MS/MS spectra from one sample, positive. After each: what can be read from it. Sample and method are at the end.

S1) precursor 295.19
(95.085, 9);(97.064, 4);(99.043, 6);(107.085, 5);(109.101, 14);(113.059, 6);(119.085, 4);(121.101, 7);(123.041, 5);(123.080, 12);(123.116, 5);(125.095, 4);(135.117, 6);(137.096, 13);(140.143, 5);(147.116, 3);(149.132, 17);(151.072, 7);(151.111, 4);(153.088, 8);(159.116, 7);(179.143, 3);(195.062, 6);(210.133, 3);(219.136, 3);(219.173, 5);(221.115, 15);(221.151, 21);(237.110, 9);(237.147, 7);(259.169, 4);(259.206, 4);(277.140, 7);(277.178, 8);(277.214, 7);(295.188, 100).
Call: Low-mass fragments fit 159.116 C12H15+, 151.111 C10H15O+, 149.132 C11H17+, 147.116 C11H15+, 140.143 C9H18N+, 137.096 C9H13O+, 135.117 C10H15+, 123.116 C9H15+, 123.080 C8H11O+, 121.101 C9H13+, 119.085 C9H11+, 113.059 C6H9O2+, 109.101 C8H13+, 107.085 C8H11+, 97.064 C6H9O+, 95.085 C7H11+. Elutes at 317 s.

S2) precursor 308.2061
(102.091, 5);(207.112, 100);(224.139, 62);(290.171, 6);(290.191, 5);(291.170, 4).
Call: No confident match or formula. Elutes at 346 s.

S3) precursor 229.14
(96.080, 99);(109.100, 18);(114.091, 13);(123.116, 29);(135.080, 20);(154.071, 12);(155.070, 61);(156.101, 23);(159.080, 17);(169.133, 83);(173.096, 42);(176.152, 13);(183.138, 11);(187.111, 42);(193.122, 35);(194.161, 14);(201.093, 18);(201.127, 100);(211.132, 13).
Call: Low-mass fragments fit 155.070 C8H11O3+, 96.080 C6H10N+. Elutes at 315 s.

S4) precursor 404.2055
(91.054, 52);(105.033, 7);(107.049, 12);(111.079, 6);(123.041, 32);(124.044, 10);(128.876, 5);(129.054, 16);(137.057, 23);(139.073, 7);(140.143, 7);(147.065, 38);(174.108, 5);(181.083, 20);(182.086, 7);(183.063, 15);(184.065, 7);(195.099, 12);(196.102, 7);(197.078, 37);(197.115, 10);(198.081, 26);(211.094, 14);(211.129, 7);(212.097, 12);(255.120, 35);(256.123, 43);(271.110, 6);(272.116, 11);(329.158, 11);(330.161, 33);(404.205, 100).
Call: Low-mass fragments fit 140.143 C9H18N+, 129.054 C6H9O3+, 107.049 C7H7O+, 91.054 C7H7+. Commonly read as 91.054 (benzyl or tropylium), though other structures fit. Elutes at 298 s.

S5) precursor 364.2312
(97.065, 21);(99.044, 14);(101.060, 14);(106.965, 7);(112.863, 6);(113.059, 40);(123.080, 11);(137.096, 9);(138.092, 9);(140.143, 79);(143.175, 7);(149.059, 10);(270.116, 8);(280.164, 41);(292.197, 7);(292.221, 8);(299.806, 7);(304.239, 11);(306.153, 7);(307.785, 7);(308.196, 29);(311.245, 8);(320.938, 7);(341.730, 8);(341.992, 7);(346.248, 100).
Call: Low-mass fragments fit 140.143 C9H18N+, 137.096 C9H13O+, 123.080 C8H11O+, 101.060 C5H9O2+, 99.044 C5H7O2+, 97.065 C6H9O+. Elutes at 331 s.

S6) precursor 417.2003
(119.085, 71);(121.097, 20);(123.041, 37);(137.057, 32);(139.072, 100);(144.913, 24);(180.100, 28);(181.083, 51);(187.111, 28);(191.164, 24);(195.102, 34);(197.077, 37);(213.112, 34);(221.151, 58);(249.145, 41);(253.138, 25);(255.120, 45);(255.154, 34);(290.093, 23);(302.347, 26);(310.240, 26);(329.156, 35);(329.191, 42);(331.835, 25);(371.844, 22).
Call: Low-mass fragments fit 121.097 C4H13N2O2+, 119.085 C9H11+. Elutes at 356 s.

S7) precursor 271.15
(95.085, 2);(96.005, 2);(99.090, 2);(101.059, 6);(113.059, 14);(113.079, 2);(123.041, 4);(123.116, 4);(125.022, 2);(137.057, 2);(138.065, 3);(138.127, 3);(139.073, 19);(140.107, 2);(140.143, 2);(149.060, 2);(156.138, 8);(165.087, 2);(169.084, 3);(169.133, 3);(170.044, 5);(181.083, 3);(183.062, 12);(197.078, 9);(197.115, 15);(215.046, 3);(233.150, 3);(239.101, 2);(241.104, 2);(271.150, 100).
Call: Low-mass fragments fit 101.059 C5H9O2+, 95.085 C7H11+. Elutes at 297 s.

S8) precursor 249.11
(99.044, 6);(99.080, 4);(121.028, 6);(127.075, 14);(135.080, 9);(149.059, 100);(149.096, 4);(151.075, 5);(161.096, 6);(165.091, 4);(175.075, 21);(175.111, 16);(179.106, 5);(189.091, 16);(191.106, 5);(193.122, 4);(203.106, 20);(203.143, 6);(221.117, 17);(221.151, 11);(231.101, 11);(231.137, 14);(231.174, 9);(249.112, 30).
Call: Low-mass fragments fit 135.080 C9H11O+, 127.075 C7H11O2+, 99.044 C5H7O2+. Elutes at 352 s.

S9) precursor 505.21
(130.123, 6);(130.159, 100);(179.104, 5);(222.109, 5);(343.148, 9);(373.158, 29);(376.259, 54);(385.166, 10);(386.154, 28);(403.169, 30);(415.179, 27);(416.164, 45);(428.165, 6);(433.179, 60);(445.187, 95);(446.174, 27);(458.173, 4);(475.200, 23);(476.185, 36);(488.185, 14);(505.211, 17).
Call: Low-mass fragments fit 130.159 C8H20N+, 130.123 C7H16NO+. Elutes at 316 s.

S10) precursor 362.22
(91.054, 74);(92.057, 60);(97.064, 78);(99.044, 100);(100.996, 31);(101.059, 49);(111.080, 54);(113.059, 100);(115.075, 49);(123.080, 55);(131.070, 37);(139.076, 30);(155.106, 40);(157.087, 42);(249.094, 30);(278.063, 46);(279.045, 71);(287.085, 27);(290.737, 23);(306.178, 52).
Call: Low-mass fragments fit 155.106 C9H15O2+, 131.070 C6H11O3+, 123.080 C8H11O+, 111.080 C7H11O+, 97.064 C6H9O+, 91.054 C7H7+. Commonly read as 91.054 (benzyl or tropylium), though other structures fit. Elutes at 372 s.

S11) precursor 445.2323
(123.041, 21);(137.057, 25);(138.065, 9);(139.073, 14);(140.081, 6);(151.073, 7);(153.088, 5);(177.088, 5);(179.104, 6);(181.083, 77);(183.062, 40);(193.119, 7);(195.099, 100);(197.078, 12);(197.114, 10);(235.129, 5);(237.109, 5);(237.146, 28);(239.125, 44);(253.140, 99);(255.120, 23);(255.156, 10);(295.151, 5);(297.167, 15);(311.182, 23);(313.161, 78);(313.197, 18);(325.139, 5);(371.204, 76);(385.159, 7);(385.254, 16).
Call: Low-mass fragments fit 140.081 C6H10N3O+, 138.065 C6H8N3O+. Elutes at 300 s.

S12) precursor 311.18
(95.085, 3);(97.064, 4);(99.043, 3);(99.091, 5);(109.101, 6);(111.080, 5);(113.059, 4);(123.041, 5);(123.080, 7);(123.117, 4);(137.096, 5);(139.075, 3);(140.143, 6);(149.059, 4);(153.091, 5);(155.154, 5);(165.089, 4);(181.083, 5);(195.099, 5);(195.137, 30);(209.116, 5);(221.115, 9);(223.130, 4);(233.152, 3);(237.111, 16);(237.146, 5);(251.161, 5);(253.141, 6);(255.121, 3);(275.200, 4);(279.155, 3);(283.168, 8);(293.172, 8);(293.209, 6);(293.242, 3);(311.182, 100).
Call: Low-mass fragments fit 155.154 C9H19N2+, 140.143 C9H18N+, 137.096 C9H13O+, 123.117 C9H15+, 123.080 C8H11O+, 111.080 C7H11O+, 109.101 C8H13+, 99.091 C5H11N2+, 95.085 C7H11+. Elutes at 338 s.

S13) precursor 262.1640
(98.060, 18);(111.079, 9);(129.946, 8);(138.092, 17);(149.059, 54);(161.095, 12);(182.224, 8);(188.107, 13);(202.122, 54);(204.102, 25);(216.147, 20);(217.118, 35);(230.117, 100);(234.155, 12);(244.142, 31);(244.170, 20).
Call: Low-mass fragments fit 98.060 C5H8NO+. Elutes at 296 s.

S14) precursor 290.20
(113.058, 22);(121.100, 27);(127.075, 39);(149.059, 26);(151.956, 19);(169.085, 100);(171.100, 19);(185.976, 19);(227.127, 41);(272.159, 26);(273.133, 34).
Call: Unassigned. Elutes at 318 s.

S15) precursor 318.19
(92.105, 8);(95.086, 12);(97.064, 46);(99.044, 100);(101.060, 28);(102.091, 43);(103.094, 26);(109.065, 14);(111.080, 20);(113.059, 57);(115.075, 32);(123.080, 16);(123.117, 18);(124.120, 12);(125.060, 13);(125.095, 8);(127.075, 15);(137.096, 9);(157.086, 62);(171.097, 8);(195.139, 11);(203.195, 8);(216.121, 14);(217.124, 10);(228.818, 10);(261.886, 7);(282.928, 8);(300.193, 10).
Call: Low-mass fragments fit 157.086 C8H13O3+, 137.096 C9H13O+, 127.075 C7H11O2+, 125.060 C7H9O2+, 123.117 C9H15+, 123.080 C8H11O+, 115.075 C6H11O2+, 113.059 C6H9O2+, 111.080 C7H11O+, 109.065 C7H9O+, 101.060 C5H9O2+, 95.086 C7H11+. Elutes at 327 s.

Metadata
Source: Homo sapiens
Instrument: LTQ Orbitrap Velos
Sample metadata: time: 24 h; material: primary human microvascular endothelial cells; method: lipidomics, positive mode, HSS T3 column, LTQ Orbitrap Velos; treatment: icMERS-CoV infection; extract: MPLEx chloroform phase (lipids)
Data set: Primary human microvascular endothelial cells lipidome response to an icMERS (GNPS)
Keywords: omics, lipidomics, MERS-CoV
